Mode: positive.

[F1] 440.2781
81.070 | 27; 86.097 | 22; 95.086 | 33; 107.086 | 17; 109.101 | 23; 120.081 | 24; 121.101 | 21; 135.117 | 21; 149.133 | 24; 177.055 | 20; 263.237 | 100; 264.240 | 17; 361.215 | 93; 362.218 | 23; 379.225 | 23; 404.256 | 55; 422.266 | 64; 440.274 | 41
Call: Ion formula probably C20H43NO7P+. (p = 0.70). Retention time: 3.5 min.
Assigned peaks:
- 440.274 precursor
- 422.266 C20H41NO6P+ (loss of H2O)
- 404.256 C20H39NO5P+ (loss of 2 H2O)
- 379.225 C18H36O6P+ (loss of C2H7NO)
- 361.215 C18H34O5P+ (loss of C2H9NO2)
- 263.237 C18H31O+
- 177.055 C10H9O3+
- 149.133 C11H17+
- 135.117 C10H15+
- 121.101 C9H13+
- 109.101 C8H13+
- 107.086 C8H11+
- 95.086 C7H11+
- 86.097 C5H12N+
- 81.070 C6H9+

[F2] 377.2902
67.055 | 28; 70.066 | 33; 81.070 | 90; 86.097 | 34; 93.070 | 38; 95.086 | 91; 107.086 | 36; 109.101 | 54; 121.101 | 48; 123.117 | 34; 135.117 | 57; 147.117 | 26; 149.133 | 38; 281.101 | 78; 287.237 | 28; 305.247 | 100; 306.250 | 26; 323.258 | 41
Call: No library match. No confident formula. Losses from the precursor: 3 H2O to 323.258. By mass alone: 149.133 C11H17+, 147.117 C11H15+, 135.117 C10H15+, 123.117 C9H15+, 121.101 C9H13+, 109.101 C8H13+, 107.086 C8H11+, 95.086 C7H11+, 93.070 C7H9+, 86.097 C5H12N+, 81.070 C6H9+, 70.066 C4H8N+, 67.055 C5H7+. Often a marker: 86.097 (leucine or isoleucine immonium), 70.066 (proline immonium); isomers are possible. Retention time: 3.5 min.

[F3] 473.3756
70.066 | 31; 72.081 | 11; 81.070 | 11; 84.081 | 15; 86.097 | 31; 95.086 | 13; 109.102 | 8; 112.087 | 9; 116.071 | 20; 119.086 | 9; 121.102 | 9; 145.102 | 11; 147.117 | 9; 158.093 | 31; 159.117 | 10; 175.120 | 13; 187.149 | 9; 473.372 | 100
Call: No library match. No confident formula. By mass alone: 159.117 C12H15+, 147.117 C11H15+, 145.102 C11H13+, 121.102 C9H13+, 119.086 C9H11+, 116.071 C5H10NO2+, 109.102 C8H13+, 95.086 C7H11+, 86.097 C5H12N+, 84.081 C5H10N+, 81.070 C6H9+, 72.081 C4H10N+, 70.066 C4H8N+. Often a marker: 86.097 (leucine or isoleucine immonium), 84.081 (lysine or pipecolate immonium), 70.066 (proline immonium); isomers are possible. Retention time: 3.5 min.

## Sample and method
Source: Mus musculus
MS platform: Q Exactive
Sample: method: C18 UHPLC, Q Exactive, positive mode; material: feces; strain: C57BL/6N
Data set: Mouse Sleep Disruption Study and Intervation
Tags: Sleep Disruption
MassIVE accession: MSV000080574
